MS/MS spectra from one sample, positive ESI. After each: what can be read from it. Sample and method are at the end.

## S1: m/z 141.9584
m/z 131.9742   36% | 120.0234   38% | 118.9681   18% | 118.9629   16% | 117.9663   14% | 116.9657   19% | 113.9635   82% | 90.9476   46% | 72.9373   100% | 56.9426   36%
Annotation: Reads as inorganic or metal-containing ion. (p = 0.80). Retention 3 s.

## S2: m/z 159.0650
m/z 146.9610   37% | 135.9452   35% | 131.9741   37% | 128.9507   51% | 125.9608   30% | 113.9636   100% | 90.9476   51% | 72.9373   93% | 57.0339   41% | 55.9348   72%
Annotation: Reads as inorganic or metal-containing ion. This scan alone may not settle the call. (p = 0.78). Retention 3 s.

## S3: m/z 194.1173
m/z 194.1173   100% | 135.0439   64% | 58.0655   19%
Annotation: Losses from the precursor: C3H9N to 135.0439. Tentatively (4-carboxyphenyl)methyl-trimethylazanium, C[N+](C)(C)Cc1ccc(C(=O)O)cc1 or a related isomer (C11H16NO2, [M]+). (p = 0.52). Retention 3 s.
Chance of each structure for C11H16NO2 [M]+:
  (4-carboxyphenyl)methyl-trimethylazanium, C[N+](C)(C)Cc1ccc(C(=O)O)cc1 0.35
  (3-carboxyphenyl)methyl-trimethylazanium, C[N+](C)(C)Cc1cccc(C(=O)O)c1 0.06
  not listed 0.59

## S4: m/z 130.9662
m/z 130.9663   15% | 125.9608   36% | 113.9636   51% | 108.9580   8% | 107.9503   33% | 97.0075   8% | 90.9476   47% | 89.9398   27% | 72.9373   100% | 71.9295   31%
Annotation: Reads as inorganic or metal-containing ion. (p = 0.80). Retention 4 s.

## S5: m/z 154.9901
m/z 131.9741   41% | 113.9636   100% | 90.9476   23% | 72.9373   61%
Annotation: Reads as inorganic or metal-containing ion. (p = 0.80). Retention 5 s.

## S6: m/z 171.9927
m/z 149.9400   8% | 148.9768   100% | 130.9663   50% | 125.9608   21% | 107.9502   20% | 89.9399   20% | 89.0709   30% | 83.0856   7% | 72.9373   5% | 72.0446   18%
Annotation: Reads as inorganic or metal-containing ion. (p = 0.80). Retention 5 s.

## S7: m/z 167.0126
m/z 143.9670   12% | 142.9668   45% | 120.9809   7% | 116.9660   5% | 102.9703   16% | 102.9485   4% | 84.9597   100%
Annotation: Reads as inorganic or metal-containing ion. This scan alone may not settle the call. (p = 0.78). Retention 5 s.

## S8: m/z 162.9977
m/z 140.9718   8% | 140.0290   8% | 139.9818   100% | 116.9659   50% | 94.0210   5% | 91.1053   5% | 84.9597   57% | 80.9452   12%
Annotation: Reads as inorganic or metal-containing ion. (p = 0.80). Retention 6 s.

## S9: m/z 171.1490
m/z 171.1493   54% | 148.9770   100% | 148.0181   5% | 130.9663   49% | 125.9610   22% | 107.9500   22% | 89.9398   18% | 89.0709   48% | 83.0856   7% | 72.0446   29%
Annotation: Tentative composition C9H19N2O+. Some main peaks are unassigned, so the spectrum may be mixed. Retention 7 s.

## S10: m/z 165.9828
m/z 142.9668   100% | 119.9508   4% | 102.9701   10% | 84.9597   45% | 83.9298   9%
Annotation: Reads as inorganic or metal-containing ion. (p = 0.80). Retention 7 s.

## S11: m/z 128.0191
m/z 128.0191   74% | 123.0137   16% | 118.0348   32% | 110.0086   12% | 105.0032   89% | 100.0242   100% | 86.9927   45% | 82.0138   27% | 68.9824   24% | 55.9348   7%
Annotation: Probably not a sample metabolite as such: magnesium adduct ion, MgC3H6NO3+. (p = 0.73). Retention 13 s.

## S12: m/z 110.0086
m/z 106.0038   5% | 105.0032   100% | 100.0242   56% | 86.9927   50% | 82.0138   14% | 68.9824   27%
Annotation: Probably not a sample metabolite as such: magnesium adduct ion, MgC3H4NO2+. (p = 0.96). Retention 13 s.

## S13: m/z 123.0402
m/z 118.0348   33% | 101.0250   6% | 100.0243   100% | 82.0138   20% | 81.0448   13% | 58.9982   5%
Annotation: Probably not a sample metabolite as such: magnesium adduct ion, MgC4H7N2O+. (p = 0.89). Retention 14 s.

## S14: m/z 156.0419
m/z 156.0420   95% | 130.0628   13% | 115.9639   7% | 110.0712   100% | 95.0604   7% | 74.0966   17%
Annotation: Reads as inorganic or metal-containing ion. This scan alone may not settle the call. (p = 0.78). Retention 14 s.

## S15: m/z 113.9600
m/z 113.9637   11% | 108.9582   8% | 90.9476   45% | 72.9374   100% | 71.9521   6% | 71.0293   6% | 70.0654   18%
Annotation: Reads as inorganic or metal-containing ion. (p = 0.80). Retention 14 s.

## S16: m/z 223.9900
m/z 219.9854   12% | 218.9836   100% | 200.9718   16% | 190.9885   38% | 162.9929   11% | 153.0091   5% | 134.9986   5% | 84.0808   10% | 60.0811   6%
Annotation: Reads as metal adduct ion. (p = 0.58). Retention 15 s.

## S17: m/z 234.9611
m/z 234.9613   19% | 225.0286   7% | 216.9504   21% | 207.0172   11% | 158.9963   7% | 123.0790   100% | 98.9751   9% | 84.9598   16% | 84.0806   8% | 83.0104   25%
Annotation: Reads as inorganic or metal-containing ion. This scan alone may not settle the call. (p = 0.78). Retention 15 s.

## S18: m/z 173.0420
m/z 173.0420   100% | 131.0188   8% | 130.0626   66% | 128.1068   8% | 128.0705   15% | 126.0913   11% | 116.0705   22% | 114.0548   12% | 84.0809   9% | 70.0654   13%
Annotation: No confident formula. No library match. Retention 16 s.

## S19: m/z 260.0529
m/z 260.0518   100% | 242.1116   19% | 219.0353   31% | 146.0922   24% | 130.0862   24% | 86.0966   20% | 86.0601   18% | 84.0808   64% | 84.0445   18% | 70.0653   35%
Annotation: Tentative composition C8H15KNO6+. Another ion of the same compound would help confirm this. (p = 0.59). Retention 17 s.

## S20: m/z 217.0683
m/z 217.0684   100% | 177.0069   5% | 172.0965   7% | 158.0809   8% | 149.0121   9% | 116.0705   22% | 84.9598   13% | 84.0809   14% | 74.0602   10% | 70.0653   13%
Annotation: Fragments with one fitting formula: 74.0602 C3H8NO+, 70.0653 C4H8N+. Often a marker: 70.0653 (proline immonium); isomers are possible. No confident formula. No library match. Retention 18 s.

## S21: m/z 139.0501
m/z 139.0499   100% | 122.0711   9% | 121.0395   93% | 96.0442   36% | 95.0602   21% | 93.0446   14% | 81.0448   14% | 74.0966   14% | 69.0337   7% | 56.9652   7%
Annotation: Losses from the precursor: H2O to 121.0395, HNCO to 96.0442, CO2 to 95.0602, CH2O2 to 93.0446. [M+H]+ of C6H6N2O2; best candidate, uncertain: Urocanic acid, O=C(O)C=Cc1cnc[nH]1. (p = 0.67). Retention 18 s.
Chance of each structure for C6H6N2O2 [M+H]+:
  Urocanic acid, O=C(O)C=Cc1cnc[nH]1 0.67
  not listed 0.33

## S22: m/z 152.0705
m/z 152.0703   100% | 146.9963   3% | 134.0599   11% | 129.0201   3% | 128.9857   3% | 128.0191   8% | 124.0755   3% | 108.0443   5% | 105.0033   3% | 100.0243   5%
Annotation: Losses from the precursor: H2O to 134.0599, CO to 124.0755. The ion is C8H10NO2+. May be an in-source fragment. Retention 18 s.

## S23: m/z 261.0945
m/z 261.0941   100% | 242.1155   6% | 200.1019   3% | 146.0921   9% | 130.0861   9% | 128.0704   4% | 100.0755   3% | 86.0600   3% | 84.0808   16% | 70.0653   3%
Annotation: Fragments with one fitting formula: 146.0921 C5H12N3O2+, 130.0861 C6H12NO2+, 128.0704 C6H10NO2+, 100.0755 C5H10NO+, 84.0808 C5H10N+. Often a marker: 84.0808 (lysine or pipecolate immonium); isomers are possible. No confident formula. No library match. Retention 19 s.

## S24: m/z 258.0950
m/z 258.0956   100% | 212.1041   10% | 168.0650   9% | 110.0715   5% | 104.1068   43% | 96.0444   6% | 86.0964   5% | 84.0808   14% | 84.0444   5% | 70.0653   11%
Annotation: Tentative composition C9H17NNaO6+. Another ion of the same compound would help confirm this. (p = 0.88). Retention 19 s.

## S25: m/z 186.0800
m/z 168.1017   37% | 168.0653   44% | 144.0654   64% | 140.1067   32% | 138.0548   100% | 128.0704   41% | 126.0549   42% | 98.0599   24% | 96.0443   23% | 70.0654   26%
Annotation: Fragments with one fitting formula: 140.1067 C8H14NO+, 70.0654 C4H8N+. Often a marker: 70.0654 (proline immonium); isomers are possible. No confident formula. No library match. Retention 19 s.

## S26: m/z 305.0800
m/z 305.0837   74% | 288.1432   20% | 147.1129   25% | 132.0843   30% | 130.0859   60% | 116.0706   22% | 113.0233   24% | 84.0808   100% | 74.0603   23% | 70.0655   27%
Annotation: Fragments with one fitting formula: 147.1129 C6H15N2O2+, 113.0233 C5H5O3+, 84.0808 C5H10N+, 74.0603 C3H8NO+, 70.0655 C4H8N+. Often a marker: 84.0808 (lysine or pipecolate immonium), 70.0655 (proline immonium); isomers are possible. Ranked ion formulas (unconfirmed): C11H17N2O6S+ 0.50. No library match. Retention 20 s.

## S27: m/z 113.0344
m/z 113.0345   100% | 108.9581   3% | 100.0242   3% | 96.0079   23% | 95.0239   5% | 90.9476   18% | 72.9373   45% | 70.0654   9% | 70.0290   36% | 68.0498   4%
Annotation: Losses from the precursor: NH3 to 96.0079, H2O to 95.0239, HNCO to 70.0290. [M+H]+ of C4H4N2O2, probably Uracil, O=c1cc[nH]c(=O)[nH]1. Retention 20 s.

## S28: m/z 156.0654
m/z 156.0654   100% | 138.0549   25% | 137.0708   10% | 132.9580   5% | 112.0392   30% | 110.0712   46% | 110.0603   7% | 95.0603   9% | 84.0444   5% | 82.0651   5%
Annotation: Losses from the precursor: H2O to 138.0549, CH2O2 to 110.0603, C2H2O3 to 82.0651. The ion is C7H10NO3+. This scan alone may not settle the call. (p = 0.94). Retention 20 s.

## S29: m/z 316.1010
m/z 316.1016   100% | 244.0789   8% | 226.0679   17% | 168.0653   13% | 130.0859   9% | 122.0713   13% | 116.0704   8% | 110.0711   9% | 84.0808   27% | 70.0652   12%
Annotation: [M+Na]+ of C11H19NO8; best candidate, uncertain: N-Acetylmuramic Acid, CC(=O)NC1C(O)OC(CO)C(O)C1OC(C)C(=O)O. This scan alone may not settle the call. (p = 0.50). Retention 20 s.
Chance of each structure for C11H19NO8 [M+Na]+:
  N-Acetylmuramic Acid, CC(=O)NC1C(O)OC(CO)C(O)C1OC(C)C(=O)O 0.59
  not listed 0.41

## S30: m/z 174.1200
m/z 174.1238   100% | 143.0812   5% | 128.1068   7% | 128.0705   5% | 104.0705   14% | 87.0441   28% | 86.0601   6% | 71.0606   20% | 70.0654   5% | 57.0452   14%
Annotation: No confident formula. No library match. Retention 22 s.

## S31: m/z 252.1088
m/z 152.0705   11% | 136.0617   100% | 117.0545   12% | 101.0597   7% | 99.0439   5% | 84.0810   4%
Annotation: [M+H]+ of C10H13N5O3; best candidate, uncertain: Deoxyadenosine, Nc1ncnc2c1ncn2C1CC(O)C(CO)O1. (p = 0.54). Retention 22 s.
Chance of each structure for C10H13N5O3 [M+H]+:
  Deoxyadenosine, Nc1ncnc2c1ncn2C1CC(O)C(CO)O1 0.54
  5'-deoxyadenosine, CC1OC(n2cnc3c(N)ncnc32)C(O)C1O 0.05
  not listed 0.41

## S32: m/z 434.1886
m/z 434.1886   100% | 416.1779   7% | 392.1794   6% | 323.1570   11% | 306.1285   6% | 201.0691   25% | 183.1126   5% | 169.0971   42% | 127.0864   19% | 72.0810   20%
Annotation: Losses from the precursor: H2O to 416.1779, C2H2O to 392.1794. Ion C17H32N5O4S2+, likely [M+H]+ of C17H31N5O4S2; structure open. (p = 0.87). Retention 23 s.

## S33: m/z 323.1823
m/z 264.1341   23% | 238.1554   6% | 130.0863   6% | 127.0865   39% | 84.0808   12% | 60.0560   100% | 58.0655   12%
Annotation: Tentative composition C14H23N6O3+. (p = 0.58). Retention 24 s.

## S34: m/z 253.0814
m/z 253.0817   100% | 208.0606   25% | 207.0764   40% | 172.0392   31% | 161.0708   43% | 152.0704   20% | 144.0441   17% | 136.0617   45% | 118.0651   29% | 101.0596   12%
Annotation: Losses from the precursor: CH3NO to 208.0606, CH2O2 to 207.0764. Ion C11H13N2O5+, likely [M+H]+ of C11H12N2O5; structure open. (p = 0.85). Retention 24 s.
Chance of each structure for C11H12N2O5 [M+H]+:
  2-[(2-aminobenzoyl)amino]butanedioic acid, Nc1ccccc1C(=O)NC(CC(=O)O)C(=O)O 0.10
  not listed 0.90

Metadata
Sample origin: Mus musculus
Instrument: Q Exactive
Study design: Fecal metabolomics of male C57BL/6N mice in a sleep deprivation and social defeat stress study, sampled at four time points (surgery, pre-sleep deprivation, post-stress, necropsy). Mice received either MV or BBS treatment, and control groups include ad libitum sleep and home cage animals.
Sample: time: post stress; method: C18 reverse phase, positive mode, Q Exactive; sleep: ad libitum; strain: C57BL/6N; latitude and longitude as deposited: 42.06 N, 87.67 W; treatment: BBS (control); material: stool; extract: methanol-water (1:1)
Study: ONR Primary - Stool
